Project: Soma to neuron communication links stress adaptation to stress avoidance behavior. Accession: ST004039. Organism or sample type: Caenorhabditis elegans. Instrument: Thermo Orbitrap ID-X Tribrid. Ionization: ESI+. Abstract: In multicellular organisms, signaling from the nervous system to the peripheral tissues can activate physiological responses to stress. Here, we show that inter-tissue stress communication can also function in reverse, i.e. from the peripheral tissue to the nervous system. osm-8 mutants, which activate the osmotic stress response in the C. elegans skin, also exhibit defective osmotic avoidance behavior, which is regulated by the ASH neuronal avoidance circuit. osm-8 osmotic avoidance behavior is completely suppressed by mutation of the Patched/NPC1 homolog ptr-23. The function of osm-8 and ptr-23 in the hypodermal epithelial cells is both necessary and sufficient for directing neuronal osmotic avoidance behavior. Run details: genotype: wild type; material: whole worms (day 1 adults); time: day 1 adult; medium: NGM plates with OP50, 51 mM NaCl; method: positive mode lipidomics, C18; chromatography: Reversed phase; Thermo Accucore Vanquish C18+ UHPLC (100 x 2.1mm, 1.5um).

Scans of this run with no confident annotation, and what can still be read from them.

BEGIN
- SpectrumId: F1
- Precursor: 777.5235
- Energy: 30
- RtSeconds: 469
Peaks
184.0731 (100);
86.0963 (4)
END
Composition C42H76NNaO8P+; not identified further. The selected precursor is its M+1 isotope peak.

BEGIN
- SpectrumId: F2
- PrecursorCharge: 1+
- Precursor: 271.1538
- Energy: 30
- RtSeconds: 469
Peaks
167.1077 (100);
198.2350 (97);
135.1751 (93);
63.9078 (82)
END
Tentative composition C14H23O5+. This ion alone may not settle the call. Some main peaks are unassigned, so the spectrum may be mixed.

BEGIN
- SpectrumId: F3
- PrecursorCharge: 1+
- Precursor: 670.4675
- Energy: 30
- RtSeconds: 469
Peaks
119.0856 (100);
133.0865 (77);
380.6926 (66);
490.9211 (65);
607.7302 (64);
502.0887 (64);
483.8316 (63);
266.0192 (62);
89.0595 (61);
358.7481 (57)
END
Tentative composition C40H64NO7+. A better scan would help confirm this. Some main peaks are unassigned, so the spectrum may be mixed.

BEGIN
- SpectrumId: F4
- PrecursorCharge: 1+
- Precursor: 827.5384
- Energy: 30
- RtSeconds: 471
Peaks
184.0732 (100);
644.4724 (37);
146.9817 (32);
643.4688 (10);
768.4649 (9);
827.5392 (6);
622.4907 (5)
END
Composition C46H78NNaO8P+; not identified further. Likely class: Glycerophospholipids. The selected precursor is its M+1 isotope peak.

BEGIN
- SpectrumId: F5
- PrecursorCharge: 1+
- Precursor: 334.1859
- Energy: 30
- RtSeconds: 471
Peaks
113.0594 (100) <C6H9O2+>;
97.0644 (95) <C6H9O+>;
177.9660 (60);
57.8929 (58)
END
Composition C15H28NO7+; not identified further. A better scan would help confirm this.

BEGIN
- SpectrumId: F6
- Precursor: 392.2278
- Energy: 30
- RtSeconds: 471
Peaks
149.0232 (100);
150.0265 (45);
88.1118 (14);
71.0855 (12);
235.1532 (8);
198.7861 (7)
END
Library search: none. Formula: undetermined. Low-mass fragments fit 88.1118 C5H14N+, 71.0855 C5H11+. The spectrum may be mixed.

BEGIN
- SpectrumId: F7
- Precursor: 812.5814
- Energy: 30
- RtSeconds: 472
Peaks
184.0732 (100) <C5H15NO4P+>;
623.5046 (8);
339.2892 (7) <C21H39O3+>;
86.0967 (4) <C5H12N+>
END
Tentative composition C45H83NO9P+.

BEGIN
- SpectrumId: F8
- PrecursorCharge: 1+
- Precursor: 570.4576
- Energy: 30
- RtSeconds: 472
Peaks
89.0596 (100) <C4H9O2+>;
133.0861 (91) <C6H13O3+>;
550.6428 (44);
166.1026 (37)
END
Tentative composition C29H64NO9+.

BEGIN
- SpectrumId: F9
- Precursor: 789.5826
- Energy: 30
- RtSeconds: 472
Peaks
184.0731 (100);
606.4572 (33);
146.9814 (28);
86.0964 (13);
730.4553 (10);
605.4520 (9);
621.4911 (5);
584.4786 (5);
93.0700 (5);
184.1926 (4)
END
A weak lead: PS O-37:2, C43H82NO9P, [M+H]+. The selected precursor is its M+1 isotope peak. The spectrum may be mixed.

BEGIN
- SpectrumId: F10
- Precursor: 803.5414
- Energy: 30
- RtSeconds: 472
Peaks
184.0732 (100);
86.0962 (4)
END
A weak lead: PC 38:7;O, C46H78NO9P, [M+H-H2O]+. The selected precursor is its M+1 isotope peak.

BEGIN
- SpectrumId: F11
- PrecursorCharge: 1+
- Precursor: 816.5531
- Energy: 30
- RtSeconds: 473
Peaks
184.0731 (100) <C5H15NO4P+>;
86.0963 (5) <C5H12N+>;
146.9816 (3)
END
Tentative composition C47H79NO8P+.

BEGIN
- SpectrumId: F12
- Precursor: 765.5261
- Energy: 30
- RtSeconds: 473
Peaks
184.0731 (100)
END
[M+H]+ of C43H74NO8P; a weak lead is CCC=CCC=CCC=CCCCCCCCC(=O)OC(COC(=O)CCCCC=CCC=CCC=CCCCCC)COP(=O)(O)OCCN(C)C or something close to it. The selected precursor is its M+1 isotope peak.

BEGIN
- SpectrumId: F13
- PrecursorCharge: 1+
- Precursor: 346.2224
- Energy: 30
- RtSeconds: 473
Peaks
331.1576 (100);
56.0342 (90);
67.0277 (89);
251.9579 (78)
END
Tentative composition C17H32NO6+. A better scan would help confirm this. Some main peaks are unassigned, so the spectrum may be mixed.

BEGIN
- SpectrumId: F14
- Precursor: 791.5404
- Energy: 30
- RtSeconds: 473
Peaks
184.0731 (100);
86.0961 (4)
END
Composition C45H77NO8P+; not identified further. The selected precursor is its M+1 isotope peak.

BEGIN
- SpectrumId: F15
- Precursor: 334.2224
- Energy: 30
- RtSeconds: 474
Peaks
113.0597 (100) <C6H9O2+>;
95.0853 (82) <C7H11+>;
101.0597 (76) <C5H9O2+>;
97.0645 (74) <C6H9O+>;
169.0869 (67);
210.7824 (64);
96.1031 (61)
END
Composition C16H32NO6+; not identified further. A better scan would help confirm this. The spectrum may be mixed.
